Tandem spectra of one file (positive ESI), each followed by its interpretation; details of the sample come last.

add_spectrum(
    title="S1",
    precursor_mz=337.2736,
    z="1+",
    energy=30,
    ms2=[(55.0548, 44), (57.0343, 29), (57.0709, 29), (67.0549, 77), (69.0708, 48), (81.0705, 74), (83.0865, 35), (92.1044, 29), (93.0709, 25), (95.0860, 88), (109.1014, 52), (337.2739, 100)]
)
Likely the lipid MG 18:2 (C21H38O4, [M+H-H2O]+). Confidence 0.71. It comes off at 79 s.
Peak assignments: m/z 337.2739 C21H37O3+ precursor; m/z 109.1014 C8H13+; m/z 95.0860 C7H11+; m/z 93.0709 C7H9+; m/z 83.0865 C6H11+; m/z 81.0705 C6H9+; m/z 69.0708 C5H9+; m/z 67.0549 C5H7+; m/z 57.0709 C4H9+; m/z 57.0343 C3H5O+; m/z 55.0548 C4H7+

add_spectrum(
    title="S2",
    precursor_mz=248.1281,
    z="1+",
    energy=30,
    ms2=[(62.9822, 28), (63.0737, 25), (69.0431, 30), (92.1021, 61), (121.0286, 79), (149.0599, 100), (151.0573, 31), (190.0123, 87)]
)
Ion formula probably C14H18NO3+. It comes off at 35 s.

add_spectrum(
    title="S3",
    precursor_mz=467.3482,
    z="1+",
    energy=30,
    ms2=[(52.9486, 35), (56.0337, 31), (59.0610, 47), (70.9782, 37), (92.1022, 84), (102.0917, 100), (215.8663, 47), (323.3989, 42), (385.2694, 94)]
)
[M+NH4]+ of C26H43NO5; a weak lead is glycodeoxycholic acid, CC(CCC(=O)NCC(=O)O)C1CCC2C3CCC4CC(O)CCC4(C)C3CC(O)C12C or something close to it. The spectrum may be mixed. It comes off at 56 s.

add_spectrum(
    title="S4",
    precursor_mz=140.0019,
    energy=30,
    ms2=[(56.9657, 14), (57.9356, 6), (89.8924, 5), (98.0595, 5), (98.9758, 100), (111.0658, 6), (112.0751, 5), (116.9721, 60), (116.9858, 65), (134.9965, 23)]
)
Likely inorganic or metal-containing ion. Confidence 0.80. The spectrum may be mixed. It comes off at 63 s.

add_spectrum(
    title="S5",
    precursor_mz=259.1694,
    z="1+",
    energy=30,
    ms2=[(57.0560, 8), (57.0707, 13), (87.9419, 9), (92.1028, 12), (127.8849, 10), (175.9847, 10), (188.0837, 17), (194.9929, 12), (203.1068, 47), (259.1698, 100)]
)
Ion formula C17H23O2+; adduct and structure open. This scan alone may not settle the call. Confidence 0.97. It comes off at 48 s.
Peak assignments: m/z 259.1698 C17H23O2+ precursor; m/z 203.1068 C13H15O2+ (loss of C4H8); m/z 188.0837 C12H12O2+•; m/z 57.0707 C4H9+

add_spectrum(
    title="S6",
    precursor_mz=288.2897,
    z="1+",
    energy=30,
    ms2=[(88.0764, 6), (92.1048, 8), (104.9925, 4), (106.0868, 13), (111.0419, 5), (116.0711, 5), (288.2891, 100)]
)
Ion formula C17H38NO2+; adduct and structure open. It comes off at 70 s.

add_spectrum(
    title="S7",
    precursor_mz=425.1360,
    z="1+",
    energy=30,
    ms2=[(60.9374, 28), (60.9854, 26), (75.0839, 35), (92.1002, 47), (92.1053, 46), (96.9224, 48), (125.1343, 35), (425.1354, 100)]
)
Ion formula probably C22H26KO6+. Another ion of the same compound would help confirm this. Some main peaks are unassigned, so the spectrum may be mixed. It comes off at 31 s.

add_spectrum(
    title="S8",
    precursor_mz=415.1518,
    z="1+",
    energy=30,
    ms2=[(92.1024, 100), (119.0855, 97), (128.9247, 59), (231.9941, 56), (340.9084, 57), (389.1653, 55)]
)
Ion formula C21H28KO6+; adduct and structure open. Another ion of the same compound would help confirm this. Some main peaks are unassigned, so the spectrum may be mixed. It comes off at 30 s.

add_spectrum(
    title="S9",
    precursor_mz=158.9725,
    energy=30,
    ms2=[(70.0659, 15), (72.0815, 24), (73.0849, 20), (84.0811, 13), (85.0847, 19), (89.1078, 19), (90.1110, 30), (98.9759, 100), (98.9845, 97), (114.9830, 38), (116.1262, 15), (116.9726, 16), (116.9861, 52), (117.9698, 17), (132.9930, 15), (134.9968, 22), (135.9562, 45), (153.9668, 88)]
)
Likely inorganic or metal-containing ion. Confidence 0.80. The spectrum may be mixed. It comes off at 62 s.

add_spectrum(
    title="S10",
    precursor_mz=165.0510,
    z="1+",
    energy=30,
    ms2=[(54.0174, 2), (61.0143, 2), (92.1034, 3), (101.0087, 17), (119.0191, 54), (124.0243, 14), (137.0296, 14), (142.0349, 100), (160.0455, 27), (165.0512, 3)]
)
Probably not a sample metabolite as such: magnesium adduct ion, MgC6H9N2O2+. Confidence 0.94. It comes off at 57 s.

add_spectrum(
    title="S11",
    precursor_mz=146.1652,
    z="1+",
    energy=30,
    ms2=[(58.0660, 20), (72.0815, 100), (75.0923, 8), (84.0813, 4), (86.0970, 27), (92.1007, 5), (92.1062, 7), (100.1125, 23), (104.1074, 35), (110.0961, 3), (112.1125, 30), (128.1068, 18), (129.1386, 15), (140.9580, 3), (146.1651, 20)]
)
Tentatively spermidine, NCCCCNCCCN (C7H19N3, [M+H]+). Class: Organonitrogen compounds. Confidence 0.58. The spectrum may be mixed. It comes off at 64 s.
Peak assignments: m/z 146.1651 C7H20N3+ precursor; m/z 129.1386 C7H17N2+ (loss of NH3); m/z 100.1125 C6H14N+ (loss of CH6N2); m/z 86.0970 C5H12N+ (loss of C2H8N2); m/z 75.0923 C3H11N2+ (loss of C4H9N); m/z 72.0815 C4H10N+ (loss of C3H10N2); m/z 58.0660 C3H8N+ (loss of C4H12N2)
Candidates for C7H19N3 [M+H]+, with the chance of each: spermidine, NCCCCNCCCN, p=0.58; other, p=0.42

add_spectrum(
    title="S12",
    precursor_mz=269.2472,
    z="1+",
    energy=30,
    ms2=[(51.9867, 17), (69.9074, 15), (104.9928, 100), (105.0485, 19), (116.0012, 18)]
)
Ion formula probably C17H33O2+. Some main peaks are unassigned, so the spectrum may be mixed. The spectrum may be mixed. It comes off at 68 s.

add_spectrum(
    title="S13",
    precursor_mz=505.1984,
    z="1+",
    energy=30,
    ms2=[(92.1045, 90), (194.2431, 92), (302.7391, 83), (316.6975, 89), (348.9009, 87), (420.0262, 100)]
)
Ion formula probably C28H34KO6+. Another ion of the same compound would help confirm this. Some main peaks are unassigned, so the spectrum may be mixed. It comes off at 28 s.

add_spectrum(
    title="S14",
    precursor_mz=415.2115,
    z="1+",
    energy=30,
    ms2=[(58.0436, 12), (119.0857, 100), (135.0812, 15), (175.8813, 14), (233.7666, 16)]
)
Likely Dimethyldibenzylidene sorbitol, Cc1ccc(C2OC3COC(c4ccc(C)c(C)c4)OC3C(C(O)CO)O2)cc1C or a close isomer (C24H30O6, [M+H]+). Confidence 0.81. It comes off at 43 s.
Peak assignments: m/z 135.0812 C9H11O+; m/z 119.0857 C9H11+
Candidates, with the chance of each: Dimethyldibenzylidene sorbitol, Cc1ccc(C2OC3COC(c4ccc(C)c(C)c4)OC3C(C(O)CO)O2)cc1C as [M+H]+, p=0.40; CCc1ccc(C2OC3COC(c4ccc(CC)cc4)OC3C(C(O)CO)O2)cc1 as [M+H]+, p=0.13; Schizandrin, COc1cc2c(c(OC)c1OC)-c1c(cc(OC)c(OC)c1OC)CC(C)(O)C(C)C2 as [M+H-H2O]+, p=0.10; other, p=0.37

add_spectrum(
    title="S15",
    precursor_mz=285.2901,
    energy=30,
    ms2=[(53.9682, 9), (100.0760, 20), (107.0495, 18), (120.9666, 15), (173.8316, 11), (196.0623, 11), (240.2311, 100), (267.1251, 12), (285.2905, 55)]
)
Ion formula probably C17H37N2O+. This scan alone may not settle the call. The spectrum may be mixed. It comes off at 54 s.

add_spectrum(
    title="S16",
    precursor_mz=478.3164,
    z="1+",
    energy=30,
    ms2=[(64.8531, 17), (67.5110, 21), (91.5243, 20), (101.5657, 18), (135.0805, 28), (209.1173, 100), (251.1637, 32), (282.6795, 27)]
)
Tentatively CC(C)OCC(O)COc1ccc(C(C)(C)c2ccc(OCC(O)COC(C)C)cc2)cc1 (C27H40O6, [M+NH4]+). It comes off at 34 s.

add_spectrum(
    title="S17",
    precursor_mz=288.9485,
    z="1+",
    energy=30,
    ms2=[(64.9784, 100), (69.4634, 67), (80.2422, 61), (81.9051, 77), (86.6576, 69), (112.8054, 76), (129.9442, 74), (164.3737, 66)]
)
[M+Na]+ of C3H8O10P2; a weak lead is 2,3-Bisphosphoglyceric acid, O=C(O)C(COP(=O)(O)O)OP(=O)(O)O or something close to it. Some main peaks are unassigned, so the spectrum may be mixed. It comes off at 67 s.

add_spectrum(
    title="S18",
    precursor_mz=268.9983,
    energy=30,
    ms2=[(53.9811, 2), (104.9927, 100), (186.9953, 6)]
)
Probably not a sample metabolite as such: salt cluster ion, C6H9O6Na4+. This scan alone may not settle the call. Confidence 0.95. It comes off at 47 s.

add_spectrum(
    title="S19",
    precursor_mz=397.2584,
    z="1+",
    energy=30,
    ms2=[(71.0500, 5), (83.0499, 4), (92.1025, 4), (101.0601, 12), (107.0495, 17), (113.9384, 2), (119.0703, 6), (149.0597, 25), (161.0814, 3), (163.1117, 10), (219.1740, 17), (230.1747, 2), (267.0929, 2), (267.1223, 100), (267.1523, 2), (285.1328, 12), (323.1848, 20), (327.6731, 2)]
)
Ion formula C22H37O6+; adduct and structure open. It comes off at 45 s.

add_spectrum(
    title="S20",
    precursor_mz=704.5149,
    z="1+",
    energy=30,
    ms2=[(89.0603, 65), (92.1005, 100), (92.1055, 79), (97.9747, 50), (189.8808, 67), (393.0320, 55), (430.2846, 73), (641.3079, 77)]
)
Ion formula probably C34H74NO13+. This scan alone may not settle the call. Some main peaks are unassigned, so the spectrum may be mixed. It comes off at 72 s.

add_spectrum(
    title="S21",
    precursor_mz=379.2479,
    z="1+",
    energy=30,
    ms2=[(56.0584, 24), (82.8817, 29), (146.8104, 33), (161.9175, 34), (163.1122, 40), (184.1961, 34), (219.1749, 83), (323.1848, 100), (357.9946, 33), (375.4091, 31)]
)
Ion formula probably C22H35O5+. It comes off at 46 s.

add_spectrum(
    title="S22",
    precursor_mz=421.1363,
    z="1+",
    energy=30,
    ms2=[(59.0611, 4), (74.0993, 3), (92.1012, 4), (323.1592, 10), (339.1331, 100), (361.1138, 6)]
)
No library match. Candidate ion formulas, none certain: C16H26N2O9P+ (score 0.17, explains 71%). It comes off at 38 s.

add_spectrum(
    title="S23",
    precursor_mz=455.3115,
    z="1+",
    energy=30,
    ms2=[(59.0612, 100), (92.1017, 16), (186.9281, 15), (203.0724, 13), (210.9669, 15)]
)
Ion formula probably C24H43N2O6+. Another ion of the same compound would help confirm this. Confidence 0.83. It comes off at 46 s.
Peak assignments: m/z 59.0612 C2H7N2+

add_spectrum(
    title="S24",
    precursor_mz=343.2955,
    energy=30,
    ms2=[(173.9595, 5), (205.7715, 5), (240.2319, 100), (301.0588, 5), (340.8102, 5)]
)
Ion formula C19H39N2O3+; adduct and structure open. It comes off at 49 s.

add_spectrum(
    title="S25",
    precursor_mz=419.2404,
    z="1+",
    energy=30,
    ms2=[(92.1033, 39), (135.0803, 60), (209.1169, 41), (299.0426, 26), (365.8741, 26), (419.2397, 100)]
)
Ion formula C22H36NaO6+; adduct and structure open. Another ion of the same compound would help confirm this. It comes off at 49 s.

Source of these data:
Organism or sample type: Homo sapiens
MS platform: Thermo Q Exactive Orbitrap
Method: lipidomics, positive mode
Extract: MeOH:MeCN:H2O (5:3:2)
Material: cultured CD34+-derived reticulocytes
Title: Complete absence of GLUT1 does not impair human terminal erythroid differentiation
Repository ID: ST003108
